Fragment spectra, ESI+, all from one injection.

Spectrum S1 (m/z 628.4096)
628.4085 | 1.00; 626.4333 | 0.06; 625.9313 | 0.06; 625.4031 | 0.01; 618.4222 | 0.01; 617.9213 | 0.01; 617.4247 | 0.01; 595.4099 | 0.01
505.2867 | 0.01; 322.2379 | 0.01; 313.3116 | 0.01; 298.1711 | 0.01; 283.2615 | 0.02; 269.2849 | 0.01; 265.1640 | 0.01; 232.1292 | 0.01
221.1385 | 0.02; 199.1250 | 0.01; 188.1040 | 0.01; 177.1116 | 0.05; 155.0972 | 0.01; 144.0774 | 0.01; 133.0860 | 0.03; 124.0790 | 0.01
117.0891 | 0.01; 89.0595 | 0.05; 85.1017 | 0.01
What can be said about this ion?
Ion formula probably C30H62NO10S+. This scan alone may not settle the call. Elutes at 7.4 min.

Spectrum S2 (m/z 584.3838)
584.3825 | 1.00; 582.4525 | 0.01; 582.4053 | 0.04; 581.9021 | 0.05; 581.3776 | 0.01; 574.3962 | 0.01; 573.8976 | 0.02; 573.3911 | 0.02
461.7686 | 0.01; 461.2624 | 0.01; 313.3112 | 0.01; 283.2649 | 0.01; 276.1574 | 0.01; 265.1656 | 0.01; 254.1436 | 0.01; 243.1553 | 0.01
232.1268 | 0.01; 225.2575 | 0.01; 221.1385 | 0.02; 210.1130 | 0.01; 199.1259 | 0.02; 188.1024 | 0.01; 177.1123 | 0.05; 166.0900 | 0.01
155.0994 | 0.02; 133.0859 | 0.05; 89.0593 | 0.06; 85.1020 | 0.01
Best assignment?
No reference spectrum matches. Formula: undetermined. Fragments with one fitting formula: 133.0859 C6H13O3+, 89.0593 C4H9O2+. Elutes at 7.4 min.

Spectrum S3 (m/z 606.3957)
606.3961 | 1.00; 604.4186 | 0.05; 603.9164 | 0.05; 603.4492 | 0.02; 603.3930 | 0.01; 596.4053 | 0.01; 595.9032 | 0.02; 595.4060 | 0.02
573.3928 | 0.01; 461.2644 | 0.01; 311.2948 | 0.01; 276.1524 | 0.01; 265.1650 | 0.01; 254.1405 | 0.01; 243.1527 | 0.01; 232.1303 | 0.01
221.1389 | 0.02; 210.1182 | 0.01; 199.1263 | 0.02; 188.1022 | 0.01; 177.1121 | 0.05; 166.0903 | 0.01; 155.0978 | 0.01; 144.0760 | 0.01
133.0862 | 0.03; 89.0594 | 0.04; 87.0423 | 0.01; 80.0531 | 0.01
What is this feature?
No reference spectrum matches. Formula: undetermined. Fragments with one fitting formula: 144.0760 C5H10N3O2+, 133.0862 C6H13O3+, 89.0594 C4H9O2+. Elutes at 7.5 min.

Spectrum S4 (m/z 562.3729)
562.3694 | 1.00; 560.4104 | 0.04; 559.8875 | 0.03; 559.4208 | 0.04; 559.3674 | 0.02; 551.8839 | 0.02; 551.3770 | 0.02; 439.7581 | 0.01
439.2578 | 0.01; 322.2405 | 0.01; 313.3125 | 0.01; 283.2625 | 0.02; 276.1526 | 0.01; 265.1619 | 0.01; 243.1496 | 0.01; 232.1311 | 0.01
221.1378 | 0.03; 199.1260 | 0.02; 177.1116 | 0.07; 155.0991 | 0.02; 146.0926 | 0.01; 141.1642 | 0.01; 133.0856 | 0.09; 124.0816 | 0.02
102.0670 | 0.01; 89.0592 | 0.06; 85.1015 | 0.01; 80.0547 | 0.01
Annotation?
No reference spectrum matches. Formula: undetermined. Fragments with one fitting formula: 141.1642 C10H21+, 133.0856 C6H13O3+, 89.0592 C4H9O2+, 85.1015 C6H13+. Elutes at 7.5 min.

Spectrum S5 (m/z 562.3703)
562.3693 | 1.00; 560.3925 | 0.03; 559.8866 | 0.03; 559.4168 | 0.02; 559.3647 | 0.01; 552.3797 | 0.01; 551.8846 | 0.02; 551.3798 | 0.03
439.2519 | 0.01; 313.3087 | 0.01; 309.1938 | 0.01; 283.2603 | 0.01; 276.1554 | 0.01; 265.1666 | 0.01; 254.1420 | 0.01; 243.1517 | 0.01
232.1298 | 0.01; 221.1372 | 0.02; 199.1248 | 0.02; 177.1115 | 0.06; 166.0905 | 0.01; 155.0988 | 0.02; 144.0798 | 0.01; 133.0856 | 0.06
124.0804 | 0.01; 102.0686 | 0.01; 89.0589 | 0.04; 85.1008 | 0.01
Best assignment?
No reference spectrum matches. Formula: undetermined. Fragments with one fitting formula: 144.0798 C10H10N+, 133.0856 C6H13O3+, 89.0589 C4H9O2+, 85.1008 C6H13+. Elutes at 7.5 min.

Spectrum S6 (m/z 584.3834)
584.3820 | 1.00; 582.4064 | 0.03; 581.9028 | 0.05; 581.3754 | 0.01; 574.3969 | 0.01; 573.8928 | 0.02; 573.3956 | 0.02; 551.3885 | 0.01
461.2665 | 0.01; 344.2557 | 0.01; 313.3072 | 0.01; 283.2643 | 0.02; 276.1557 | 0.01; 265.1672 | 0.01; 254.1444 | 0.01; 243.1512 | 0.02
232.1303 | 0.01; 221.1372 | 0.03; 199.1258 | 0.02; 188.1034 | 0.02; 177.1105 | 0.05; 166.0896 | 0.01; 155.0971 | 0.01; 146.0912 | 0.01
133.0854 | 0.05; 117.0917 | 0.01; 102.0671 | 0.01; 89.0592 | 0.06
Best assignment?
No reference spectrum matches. Formula: undetermined. Fragments with one fitting formula: 89.0592 C4H9O2+. Elutes at 7.5 min.

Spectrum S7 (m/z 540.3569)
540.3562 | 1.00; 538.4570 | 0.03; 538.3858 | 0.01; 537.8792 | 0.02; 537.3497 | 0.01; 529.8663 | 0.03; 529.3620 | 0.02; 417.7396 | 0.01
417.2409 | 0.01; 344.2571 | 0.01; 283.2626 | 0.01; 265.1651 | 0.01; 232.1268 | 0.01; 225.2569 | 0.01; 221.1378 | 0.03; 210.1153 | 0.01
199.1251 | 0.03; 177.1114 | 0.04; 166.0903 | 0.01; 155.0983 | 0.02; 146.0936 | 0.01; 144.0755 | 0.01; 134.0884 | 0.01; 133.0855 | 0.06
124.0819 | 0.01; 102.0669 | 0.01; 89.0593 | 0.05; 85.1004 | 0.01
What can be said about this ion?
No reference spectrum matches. Formula: undetermined. Fragments with one fitting formula: 89.0593 C4H9O2+, 85.1004 C6H13+. Elutes at 7.5 min.

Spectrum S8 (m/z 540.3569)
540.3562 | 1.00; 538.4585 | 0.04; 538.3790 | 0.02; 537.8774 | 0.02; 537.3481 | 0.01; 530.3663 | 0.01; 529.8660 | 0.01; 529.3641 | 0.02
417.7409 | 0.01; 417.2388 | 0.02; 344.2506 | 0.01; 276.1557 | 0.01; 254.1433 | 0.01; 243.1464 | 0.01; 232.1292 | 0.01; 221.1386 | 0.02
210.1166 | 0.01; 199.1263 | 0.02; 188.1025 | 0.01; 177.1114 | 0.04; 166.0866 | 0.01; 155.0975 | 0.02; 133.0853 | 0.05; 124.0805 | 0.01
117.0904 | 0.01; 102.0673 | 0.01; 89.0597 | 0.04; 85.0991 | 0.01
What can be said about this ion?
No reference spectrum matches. Formula: undetermined. Fragments with one fitting formula: 166.0866 C9H12NO2+, 89.0597 C4H9O2+. Elutes at 7.5 min.

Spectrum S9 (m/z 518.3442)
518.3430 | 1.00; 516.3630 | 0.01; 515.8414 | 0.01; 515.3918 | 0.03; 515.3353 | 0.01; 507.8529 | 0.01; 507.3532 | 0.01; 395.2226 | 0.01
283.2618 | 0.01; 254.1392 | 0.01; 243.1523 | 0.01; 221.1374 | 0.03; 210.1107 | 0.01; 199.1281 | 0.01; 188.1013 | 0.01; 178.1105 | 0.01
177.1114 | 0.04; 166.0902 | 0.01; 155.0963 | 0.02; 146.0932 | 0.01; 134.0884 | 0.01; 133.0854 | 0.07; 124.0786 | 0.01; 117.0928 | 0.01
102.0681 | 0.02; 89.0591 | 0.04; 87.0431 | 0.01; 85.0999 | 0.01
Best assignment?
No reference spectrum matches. Formula: undetermined. Fragments with one fitting formula: 89.0591 C4H9O2+. Elutes at 7.5 min.

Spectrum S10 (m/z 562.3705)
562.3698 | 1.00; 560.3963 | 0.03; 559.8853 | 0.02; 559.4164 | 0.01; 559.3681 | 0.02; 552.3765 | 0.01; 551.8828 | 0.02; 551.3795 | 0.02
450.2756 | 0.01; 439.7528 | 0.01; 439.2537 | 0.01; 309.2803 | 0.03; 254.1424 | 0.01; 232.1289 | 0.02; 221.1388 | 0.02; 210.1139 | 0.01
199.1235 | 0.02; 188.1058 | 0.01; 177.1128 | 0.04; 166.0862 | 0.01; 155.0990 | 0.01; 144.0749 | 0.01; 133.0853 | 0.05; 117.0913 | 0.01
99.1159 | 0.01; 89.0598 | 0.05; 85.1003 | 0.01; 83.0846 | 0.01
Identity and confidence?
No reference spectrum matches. Formula: undetermined. Fragments with one fitting formula: 117.0913 C6H13O2+, 89.0598 C4H9O2+, 85.1003 C6H13+. Elutes at 7.5 min.

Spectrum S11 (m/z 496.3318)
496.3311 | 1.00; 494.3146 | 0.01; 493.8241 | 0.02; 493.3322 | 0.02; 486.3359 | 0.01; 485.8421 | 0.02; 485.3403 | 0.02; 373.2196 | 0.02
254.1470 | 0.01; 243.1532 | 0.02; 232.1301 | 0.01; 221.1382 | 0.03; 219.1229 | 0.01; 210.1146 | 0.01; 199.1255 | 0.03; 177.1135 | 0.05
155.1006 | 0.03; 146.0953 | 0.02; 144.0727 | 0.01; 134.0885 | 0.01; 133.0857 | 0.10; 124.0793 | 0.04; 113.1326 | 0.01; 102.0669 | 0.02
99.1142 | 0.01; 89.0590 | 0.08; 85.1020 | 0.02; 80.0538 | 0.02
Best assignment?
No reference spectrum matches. Formula: undetermined. Fragments with one fitting formula: 133.0857 C6H13O3+, 113.1326 C8H17+, 89.0590 C4H9O2+. Elutes at 7.5 min.

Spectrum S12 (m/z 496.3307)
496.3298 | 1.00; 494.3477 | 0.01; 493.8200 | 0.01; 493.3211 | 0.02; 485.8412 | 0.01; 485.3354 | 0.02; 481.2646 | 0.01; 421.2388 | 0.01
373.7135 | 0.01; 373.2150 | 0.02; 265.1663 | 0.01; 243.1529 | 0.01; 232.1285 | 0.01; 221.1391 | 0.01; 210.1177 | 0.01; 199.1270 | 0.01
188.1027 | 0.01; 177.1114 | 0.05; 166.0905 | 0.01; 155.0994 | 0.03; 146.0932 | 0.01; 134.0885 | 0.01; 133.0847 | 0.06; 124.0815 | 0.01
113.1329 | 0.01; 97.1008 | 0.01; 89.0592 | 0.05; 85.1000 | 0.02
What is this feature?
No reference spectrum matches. Formula: undetermined. Fragments with one fitting formula: 113.1329 C8H17+, 97.1008 C7H13+, 89.0592 C4H9O2+. Elutes at 7.5 min.

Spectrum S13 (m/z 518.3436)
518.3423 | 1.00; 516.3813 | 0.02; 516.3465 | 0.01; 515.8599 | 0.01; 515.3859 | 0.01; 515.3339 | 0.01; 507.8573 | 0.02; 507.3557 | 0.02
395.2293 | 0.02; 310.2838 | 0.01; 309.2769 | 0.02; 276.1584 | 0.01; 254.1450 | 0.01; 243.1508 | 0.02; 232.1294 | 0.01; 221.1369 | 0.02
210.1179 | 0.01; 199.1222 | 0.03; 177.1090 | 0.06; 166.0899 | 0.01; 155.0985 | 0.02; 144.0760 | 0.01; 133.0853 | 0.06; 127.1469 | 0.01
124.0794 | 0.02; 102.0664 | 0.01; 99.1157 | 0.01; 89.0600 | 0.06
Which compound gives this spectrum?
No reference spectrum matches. Formula: undetermined. Fragments with one fitting formula: 144.0760 C5H10N3O2+, 89.0600 C4H9O2+. Elutes at 7.5 min.

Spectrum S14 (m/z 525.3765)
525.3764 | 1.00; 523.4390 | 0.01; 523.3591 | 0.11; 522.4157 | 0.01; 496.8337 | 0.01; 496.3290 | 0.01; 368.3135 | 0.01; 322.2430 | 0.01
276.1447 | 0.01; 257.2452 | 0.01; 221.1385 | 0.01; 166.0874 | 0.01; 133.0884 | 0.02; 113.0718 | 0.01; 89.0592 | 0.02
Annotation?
Ion formula probably C28H54NaO7+. This scan alone may not settle the call. Elutes at 7.5 min.

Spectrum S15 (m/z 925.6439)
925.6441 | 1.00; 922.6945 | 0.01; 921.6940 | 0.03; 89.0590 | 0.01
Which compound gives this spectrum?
Ion formula probably C46H94NaO16+. Another ion of the same compound would help confirm this. Elutes at 7.5 min.

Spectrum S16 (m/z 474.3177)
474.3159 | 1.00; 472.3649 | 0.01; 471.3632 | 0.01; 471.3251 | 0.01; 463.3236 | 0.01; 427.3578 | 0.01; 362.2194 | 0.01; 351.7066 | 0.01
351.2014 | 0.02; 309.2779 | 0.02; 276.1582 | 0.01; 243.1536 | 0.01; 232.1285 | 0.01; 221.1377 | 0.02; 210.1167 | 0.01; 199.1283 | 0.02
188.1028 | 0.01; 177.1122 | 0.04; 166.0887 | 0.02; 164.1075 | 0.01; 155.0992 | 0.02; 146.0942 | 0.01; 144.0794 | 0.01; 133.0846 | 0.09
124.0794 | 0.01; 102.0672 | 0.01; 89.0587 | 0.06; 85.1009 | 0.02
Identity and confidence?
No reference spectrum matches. Formula: undetermined. Fragments with one fitting formula: 164.1075 C10H14NO+, 85.1009 C6H13+. Elutes at 7.5 min.

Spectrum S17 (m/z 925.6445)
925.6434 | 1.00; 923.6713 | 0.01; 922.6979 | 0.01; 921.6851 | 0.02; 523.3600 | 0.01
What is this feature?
Ion formula probably C46H94NaO16+. Another ion of the same compound would help confirm this. Elutes at 7.6 min.

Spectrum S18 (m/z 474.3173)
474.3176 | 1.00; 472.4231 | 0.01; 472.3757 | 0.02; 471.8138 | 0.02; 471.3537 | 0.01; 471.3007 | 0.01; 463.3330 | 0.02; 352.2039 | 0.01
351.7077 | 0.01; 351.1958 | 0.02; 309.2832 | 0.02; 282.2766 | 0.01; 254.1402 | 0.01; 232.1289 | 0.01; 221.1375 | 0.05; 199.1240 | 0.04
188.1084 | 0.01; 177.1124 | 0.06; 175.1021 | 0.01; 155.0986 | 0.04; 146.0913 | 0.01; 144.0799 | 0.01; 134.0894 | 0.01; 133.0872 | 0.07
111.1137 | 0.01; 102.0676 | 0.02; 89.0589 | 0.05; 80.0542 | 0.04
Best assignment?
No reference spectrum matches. Formula: undetermined. Fragments with one fitting formula: 144.0799 C10H10N+, 89.0589 C4H9O2+. Elutes at 7.6 min.

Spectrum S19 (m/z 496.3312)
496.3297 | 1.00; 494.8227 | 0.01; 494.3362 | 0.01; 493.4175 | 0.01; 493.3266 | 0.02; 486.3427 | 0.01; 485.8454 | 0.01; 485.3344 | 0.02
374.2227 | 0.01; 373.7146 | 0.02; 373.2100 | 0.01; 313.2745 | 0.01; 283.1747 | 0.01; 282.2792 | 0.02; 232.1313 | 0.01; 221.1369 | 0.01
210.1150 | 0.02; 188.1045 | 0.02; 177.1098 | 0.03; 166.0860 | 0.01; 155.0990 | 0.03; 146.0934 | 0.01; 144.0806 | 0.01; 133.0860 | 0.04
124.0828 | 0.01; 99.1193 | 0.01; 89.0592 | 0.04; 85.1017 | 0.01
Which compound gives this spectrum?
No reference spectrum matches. Formula: undetermined. Fragments with one fitting formula: 144.0806 C10H10N+, 133.0860 C6H13O3+, 89.0592 C4H9O2+, 85.1017 C6H13+. Elutes at 7.6 min.
